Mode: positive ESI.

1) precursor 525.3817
  mz=97.061 int=6
  mz=105.070 int=14 = C8H9+
  mz=107.081 int=16
  mz=109.066 int=10 = C7H9O+
  mz=119.084 int=8 = C9H11+
  mz=121.101 int=7 = C9H13+
  mz=125.091 int=7
  mz=305.214 int=5
  mz=319.227 int=24 = C20H31O3+
  mz=320.228 int=5
  mz=333.243 int=10 = C21H33O3+
  mz=334.246 int=5
  mz=371.259 int=8
  mz=389.268 int=26
  mz=390.270 int=7
  mz=407.282 int=10 = C24H39O5+
  mz=435.313 int=10 = C26H43O5+ (C4H10O2 lost)
  mz=453.340 int=48
  mz=454.340 int=16
  mz=455.343 int=9
  mz=471.346 int=98 = C30H47O4+ (3 H2O lost)
  mz=472.350 int=23
  mz=473.355 int=10
  mz=489.355 int=100 = C30H49O5+ (2 H2O lost)
  mz=490.359 int=29
  mz=491.370 int=8
  mz=507.367 int=13 = C30H51O6+ (H2O lost)
  mz=509.370 int=4
Interpretation: Ion C30H53O7+, likely [M+H]+ of C30H52O7; structure open. Observed at 20.7 min.

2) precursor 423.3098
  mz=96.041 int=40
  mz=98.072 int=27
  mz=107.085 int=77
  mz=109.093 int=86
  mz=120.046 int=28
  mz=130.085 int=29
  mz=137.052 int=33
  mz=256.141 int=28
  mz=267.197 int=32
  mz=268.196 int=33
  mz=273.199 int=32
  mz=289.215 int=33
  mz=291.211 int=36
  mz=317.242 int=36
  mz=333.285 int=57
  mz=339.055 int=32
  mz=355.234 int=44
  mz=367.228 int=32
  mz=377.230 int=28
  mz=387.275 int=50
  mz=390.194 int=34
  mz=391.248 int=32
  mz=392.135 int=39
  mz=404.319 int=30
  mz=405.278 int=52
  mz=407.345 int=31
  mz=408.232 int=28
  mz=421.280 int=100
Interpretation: Best ion formula, uncertain: C25H43O5+. A better scan would help confirm this. Much of the strong signal is not assigned to this ion. Observed at 20.9 min.

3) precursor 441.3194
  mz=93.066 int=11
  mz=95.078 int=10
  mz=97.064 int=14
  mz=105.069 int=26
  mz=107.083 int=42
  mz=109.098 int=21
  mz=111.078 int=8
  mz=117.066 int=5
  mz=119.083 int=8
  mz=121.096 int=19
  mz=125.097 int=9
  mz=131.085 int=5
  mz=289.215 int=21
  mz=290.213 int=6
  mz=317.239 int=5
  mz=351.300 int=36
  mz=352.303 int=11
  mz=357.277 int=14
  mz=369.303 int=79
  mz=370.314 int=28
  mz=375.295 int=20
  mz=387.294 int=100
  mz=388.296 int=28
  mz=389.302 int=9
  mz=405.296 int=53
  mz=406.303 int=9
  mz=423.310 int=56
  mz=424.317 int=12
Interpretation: Best ion formula, uncertain: C25H45O6+. This ion alone may not settle the call. Observed at 20.9 min.

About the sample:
Organism: Bacteria (unidentified marine isolate)
Acquired on: micrOTOF-Q II
Study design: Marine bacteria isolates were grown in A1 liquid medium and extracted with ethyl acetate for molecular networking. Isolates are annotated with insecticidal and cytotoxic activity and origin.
Run details: method: C18 reverse phase, ESI positive, micrOTOF-Q II; insecticidal activity class: C; material: bacterial culture extract; extract: ethyl acetate; medium: A1 liquid medium
Dataset: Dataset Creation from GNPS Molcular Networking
Keywords: Marine, Bacteria
